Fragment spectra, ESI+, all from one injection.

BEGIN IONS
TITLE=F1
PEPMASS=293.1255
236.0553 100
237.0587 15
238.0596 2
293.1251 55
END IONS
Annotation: Likely Quinolactacin A, CCC(C)C1N=C(O)c2c1n(C)c1ccccc1c2=O (C16H18N2O2, [M+Na]+). (p = 0.74). tR 3.4 min.
Chance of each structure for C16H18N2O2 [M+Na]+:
- 0.74 Quinolactacin A, CCC(C)C1N=C(O)c2c1n(C)c1ccccc1c2=O
- 0.04 Quinolactacin E, CC(C)CC1NC(=O)c2c1n(C)c1ccccc1c2=O
- 0.22 none of these
Fragment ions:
- 236.0553 = C12H9N2NaO2+•
- 293.1251 = C16H18N2NaO2+ precursor

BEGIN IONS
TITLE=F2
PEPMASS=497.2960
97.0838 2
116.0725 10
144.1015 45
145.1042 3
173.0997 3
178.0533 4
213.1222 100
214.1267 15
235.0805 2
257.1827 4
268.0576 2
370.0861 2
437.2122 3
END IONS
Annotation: Ion formula probably C24H41N4O7+. (p = 0.83). tR 2.9 min.
Fragment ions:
- 144.1015 = C7H14NO2+
- 213.1222 = C10H17N2O3+

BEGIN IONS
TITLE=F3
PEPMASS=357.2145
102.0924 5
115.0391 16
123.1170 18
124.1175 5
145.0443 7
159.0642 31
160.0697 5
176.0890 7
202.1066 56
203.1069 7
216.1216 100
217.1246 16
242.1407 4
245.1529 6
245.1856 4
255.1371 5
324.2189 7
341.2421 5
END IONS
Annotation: Probably not a sample metabolite as such: magnesium adduct ion, MgC17H34N2O2Cl+. (p = 0.51). tR 3.3 min.

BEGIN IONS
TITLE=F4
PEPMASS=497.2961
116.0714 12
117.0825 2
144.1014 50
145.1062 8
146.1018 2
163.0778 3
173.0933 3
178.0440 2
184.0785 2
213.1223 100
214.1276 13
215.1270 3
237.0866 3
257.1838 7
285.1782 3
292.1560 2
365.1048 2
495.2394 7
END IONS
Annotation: Ion C24H41N4O7+, likely [M+H]+ of C24H40N4O7; structure open. (p = 0.80). tR 3.0 min.
Fragment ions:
- 144.1014 = C7H14NO2+
- 213.1223 = C10H17N2O3+
- 257.1838 = C13H25N2O3+

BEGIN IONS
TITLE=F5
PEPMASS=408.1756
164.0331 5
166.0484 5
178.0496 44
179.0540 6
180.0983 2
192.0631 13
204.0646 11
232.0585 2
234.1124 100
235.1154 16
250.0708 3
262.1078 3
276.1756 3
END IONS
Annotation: Ion C19H26N3O7+, likely [M+H]+ of C19H25N3O7; structure open. Class: Carboxylic acids and derivatives. (p = 0.82). tR 3.2 min.
Chance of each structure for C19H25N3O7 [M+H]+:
- 0.12 CC(C)CC(C(=O)NC(CCC(N)=O)C(=O)O)N1Cc2c(O)cc(O)cc2C1=O (in silico)
- 0.03 CCC(C)C(C(=O)NC(CCC(N)=O)C(=O)O)N1Cc2c(O)cc(O)cc2C1=O (in silico)
- 0.85 none of these
Fragment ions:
- 164.0331 = C8H6NO3+
- 166.0484 = C8H8NO3+
- 178.0496 = C9H8NO3+
- 204.0646 = C11H10NO3+
- 234.1124 = C13H16NO3+

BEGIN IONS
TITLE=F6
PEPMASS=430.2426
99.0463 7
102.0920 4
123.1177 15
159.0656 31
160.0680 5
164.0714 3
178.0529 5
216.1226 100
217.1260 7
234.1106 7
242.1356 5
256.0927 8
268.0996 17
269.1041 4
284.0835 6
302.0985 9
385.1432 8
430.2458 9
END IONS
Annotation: Tentatively COC(=O)CCC(=O)OCCN1C(C)(C)CC(OC(=O)CCC(=O)OC)CC1(C)C (C21H35NO8, [M+H]+). (p = 0.64). tR 3.2 min.
Chance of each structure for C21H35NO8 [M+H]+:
- 0.64 COC(=O)CCC(=O)OCCN1C(C)(C)CC(OC(=O)CCC(=O)OC)CC1(C)C
- 0.36 none of these
Fragment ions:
- 159.0656 = C7H11O4+
- 216.1226 = C10H18NO4+
- 234.1106 = C13H16NO3+
- 430.2458 = C21H36NO8+ precursor

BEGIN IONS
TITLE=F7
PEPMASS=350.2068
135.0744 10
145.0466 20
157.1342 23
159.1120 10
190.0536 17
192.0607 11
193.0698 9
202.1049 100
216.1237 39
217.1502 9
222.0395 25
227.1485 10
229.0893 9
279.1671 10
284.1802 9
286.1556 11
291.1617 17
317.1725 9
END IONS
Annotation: Ion formula probably C18H28N3O4+. A better scan would help confirm this. Much of the strong signal is not assigned to this ion. tR 3.1 min.

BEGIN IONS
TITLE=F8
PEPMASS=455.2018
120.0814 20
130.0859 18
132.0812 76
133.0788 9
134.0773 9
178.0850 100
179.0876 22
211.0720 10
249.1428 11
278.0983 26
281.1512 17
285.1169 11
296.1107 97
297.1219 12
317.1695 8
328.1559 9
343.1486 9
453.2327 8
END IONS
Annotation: Small ions: 132.0812 C9H10N+, 130.0859 C6H12NO2+. tR 3.3 min.

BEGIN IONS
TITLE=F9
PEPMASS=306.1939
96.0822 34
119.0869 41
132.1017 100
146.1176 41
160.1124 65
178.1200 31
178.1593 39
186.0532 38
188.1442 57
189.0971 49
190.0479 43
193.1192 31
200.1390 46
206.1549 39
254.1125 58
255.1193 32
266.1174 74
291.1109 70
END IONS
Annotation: Small ions: 160.1124 C11H14N+, 146.1176 C7H16NO2+, 132.1017 C6H14NO2+. tR 3.4 min.

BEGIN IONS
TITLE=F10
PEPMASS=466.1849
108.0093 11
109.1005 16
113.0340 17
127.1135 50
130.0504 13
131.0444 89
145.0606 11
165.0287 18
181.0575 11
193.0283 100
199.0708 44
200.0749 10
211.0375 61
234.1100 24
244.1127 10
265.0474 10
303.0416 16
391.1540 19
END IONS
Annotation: Losses from the precursor: C2H5NO2 to 391.1540. Small ions: 113.0340 C4H5N2O2+, 109.1005 C8H13+. tR 3.1 min.

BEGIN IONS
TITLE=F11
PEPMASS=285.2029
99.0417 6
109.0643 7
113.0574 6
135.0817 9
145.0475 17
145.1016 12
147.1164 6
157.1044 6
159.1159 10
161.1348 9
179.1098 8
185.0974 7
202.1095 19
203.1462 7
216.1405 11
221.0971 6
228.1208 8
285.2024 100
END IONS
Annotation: Not annotated. tR 3.5 min.

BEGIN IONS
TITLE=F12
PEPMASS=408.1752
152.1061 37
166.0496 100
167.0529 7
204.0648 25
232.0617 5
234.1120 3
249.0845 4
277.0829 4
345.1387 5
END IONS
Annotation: Ion formula probably C19H26N3O7+. (p = 0.60). tR 3.1 min.
Fragment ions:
- 152.1061 = C9H14NO+
- 166.0496 = C8H8NO3+
- 204.0648 = C11H10NO3+

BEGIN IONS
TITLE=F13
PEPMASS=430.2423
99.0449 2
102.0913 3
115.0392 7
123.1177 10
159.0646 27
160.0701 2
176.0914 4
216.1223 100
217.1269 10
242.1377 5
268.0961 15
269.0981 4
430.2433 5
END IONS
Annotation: Likely COC(=O)CCC(=O)OCCN1C(C)(C)CC(OC(=O)CCC(=O)OC)CC1(C)C (C21H35NO8, [M+H]+). Class: Carboxylic acids and derivatives. (p = 0.78). tR 3.2 min.
Chance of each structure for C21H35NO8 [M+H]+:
- 0.78 COC(=O)CCC(=O)OCCN1C(C)(C)CC(OC(=O)CCC(=O)OC)CC1(C)C
- 0.22 none of these
Fragment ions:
- 115.0392 = C5H7O3+
- 159.0646 = C7H11O4+
- 216.1223 = C10H18NO4+
- 242.1377 = C12H20NO4+
- 430.2433 = C21H36NO8+ precursor

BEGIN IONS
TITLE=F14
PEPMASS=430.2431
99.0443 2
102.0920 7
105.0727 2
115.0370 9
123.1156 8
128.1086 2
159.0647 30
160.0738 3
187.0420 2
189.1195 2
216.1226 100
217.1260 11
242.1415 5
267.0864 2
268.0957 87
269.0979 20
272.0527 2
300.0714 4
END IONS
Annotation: Tentatively COC(=O)CCC(=O)OCCN1C(C)(C)CC(OC(=O)CCC(=O)OC)CC1(C)C (C21H35NO8, [M+H]+). (p = 0.66). tR 3.2 min.
Chance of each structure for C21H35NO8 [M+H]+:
- 0.66 COC(=O)CCC(=O)OCCN1C(C)(C)CC(OC(=O)CCC(=O)OC)CC1(C)C
- 0.34 none of these
Fragment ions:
- 123.1156 = C9H15+
- 159.0647 = C7H11O4+
- 216.1226 = C10H18NO4+

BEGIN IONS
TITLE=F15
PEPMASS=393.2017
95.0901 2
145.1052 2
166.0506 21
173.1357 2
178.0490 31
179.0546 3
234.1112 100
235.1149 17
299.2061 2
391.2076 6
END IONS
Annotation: Ion formula probably C20H29N2O6+. (p = 0.66). tR 3.8 min.
Fragment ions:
- 178.0490 = C9H8NO3+
- 234.1112 = C13H16NO3+

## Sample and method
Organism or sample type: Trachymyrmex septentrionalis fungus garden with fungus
Mass spectrometer: maXis
This injection: method: C18 reverse phase, ESI positive, maXis Q-TOF; strain: JKS1884; extract: dichloromethane-methanol 2:1; material: fungus garden
Dataset: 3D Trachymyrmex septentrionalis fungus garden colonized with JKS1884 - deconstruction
